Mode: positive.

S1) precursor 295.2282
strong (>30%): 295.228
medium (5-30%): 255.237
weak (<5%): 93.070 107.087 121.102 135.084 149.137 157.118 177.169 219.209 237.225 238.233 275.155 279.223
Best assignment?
Tentative composition C18H31O3+. This scan alone may not settle the call. It comes off at 5.7 min.

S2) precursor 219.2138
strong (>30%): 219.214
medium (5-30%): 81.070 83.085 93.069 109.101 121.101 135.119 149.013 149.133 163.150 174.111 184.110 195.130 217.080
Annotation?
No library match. No confident formula. Precursor loses C4H8 to 163.150. It comes off at 5.7 min.

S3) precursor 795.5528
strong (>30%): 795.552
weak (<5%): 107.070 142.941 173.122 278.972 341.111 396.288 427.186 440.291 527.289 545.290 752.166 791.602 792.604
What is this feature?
Tentative composition C39H80NaO14+. Another ion of the same compound would help confirm this. It comes off at 5.7 min.

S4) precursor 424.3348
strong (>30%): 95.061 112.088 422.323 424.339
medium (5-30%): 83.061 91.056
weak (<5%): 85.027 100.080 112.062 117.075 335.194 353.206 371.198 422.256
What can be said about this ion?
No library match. No confident formula. Fragments with one fitting formula: 95.061 C5H7N2+, 83.061 C4H7N2+. It comes off at 5.8 min.

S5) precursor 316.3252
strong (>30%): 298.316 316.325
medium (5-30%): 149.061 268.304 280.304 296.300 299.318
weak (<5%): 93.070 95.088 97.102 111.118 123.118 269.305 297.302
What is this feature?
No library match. No confident formula. Precursor loses H2O to 298.316, 2 H2O to 280.304. Fragments with one fitting formula: 97.102 C7H13+. It comes off at 5.8 min.

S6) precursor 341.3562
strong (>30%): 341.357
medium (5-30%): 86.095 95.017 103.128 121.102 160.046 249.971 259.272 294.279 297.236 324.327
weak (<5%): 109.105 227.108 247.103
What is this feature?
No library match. No confident formula. Precursor loses NH3 to 324.327. Fragments with one fitting formula: 121.102 C9H13+, 86.095 C5H12N+. It comes off at 5.8 min.

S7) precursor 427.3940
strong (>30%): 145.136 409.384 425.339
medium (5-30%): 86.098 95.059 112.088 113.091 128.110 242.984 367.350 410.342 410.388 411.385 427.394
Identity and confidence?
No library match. No confident formula. Precursor loses H2O to 409.384. It comes off at 5.8 min.

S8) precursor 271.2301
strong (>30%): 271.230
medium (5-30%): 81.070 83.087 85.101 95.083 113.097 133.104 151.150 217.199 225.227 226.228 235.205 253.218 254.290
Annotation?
The ion is C16H31O3+. This scan alone may not settle the call. It comes off at 5.9 min.

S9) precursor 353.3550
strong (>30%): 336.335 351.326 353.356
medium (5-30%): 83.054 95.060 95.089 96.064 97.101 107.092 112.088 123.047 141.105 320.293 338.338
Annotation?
The ion is C22H45N2O+. This scan alone may not settle the call. It comes off at 5.9 min.

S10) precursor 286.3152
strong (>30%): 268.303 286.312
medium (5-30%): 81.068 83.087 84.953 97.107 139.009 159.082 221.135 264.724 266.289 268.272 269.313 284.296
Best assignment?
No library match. No confident formula. Precursor loses H2O to 268.303. Fragments with one fitting formula: 83.087 C6H11+. It comes off at 5.9 min.

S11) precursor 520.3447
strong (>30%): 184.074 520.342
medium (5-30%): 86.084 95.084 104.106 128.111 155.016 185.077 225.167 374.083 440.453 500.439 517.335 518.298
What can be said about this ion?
A weak lead: LPC 18:2, C26H50NO7P, [M+H]+. This scan alone may not settle the call. It comes off at 5.9 min.
Assigned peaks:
104.106: C5H14NO+
520.342: precursor

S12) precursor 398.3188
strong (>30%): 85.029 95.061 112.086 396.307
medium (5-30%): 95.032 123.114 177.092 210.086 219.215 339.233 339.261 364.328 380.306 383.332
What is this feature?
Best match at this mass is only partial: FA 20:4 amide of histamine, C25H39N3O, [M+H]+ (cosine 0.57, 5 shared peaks). Candidate ion formulas, none certain: C25H40N3O+ (score 0.18, explains 46%). Precursor loses H2O to 380.306. Fragments with one fitting formula: 95.061 C5H7N2+, 85.029 C4H5O2+. It comes off at 5.9 min.

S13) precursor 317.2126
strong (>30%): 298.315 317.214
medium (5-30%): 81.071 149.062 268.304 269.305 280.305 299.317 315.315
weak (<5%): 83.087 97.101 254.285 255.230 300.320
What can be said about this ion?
Tentative composition C20H29O3+. This scan alone may not settle the call. It comes off at 5.9 min.

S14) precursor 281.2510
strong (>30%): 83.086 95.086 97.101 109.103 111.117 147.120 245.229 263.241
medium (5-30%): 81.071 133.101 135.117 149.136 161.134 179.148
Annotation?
The ion is C18H33O2+. It comes off at 5.9 min.
Assigned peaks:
81.071: C6H9+
83.086: C6H11+
95.086: C7H11+
97.101: C7H13+
111.117: C8H15+
133.101: C10H13+
135.117: C10H15+

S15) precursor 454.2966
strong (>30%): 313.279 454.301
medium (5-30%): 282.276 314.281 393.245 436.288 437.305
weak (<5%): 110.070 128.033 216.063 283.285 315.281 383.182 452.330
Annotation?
The ion is C21H45NO7P+. This scan alone may not settle the call. It comes off at 6.0 min.

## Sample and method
Organism: Homo sapiens
Acquired on: impact
This injection: material: feces; clinical group: healthy; method: C18 reverse phase, ESI positive, Maxis Impact HD; time: day 2; extract: ethanol-water (9:1)
Project: Malawi Legume Study
Repository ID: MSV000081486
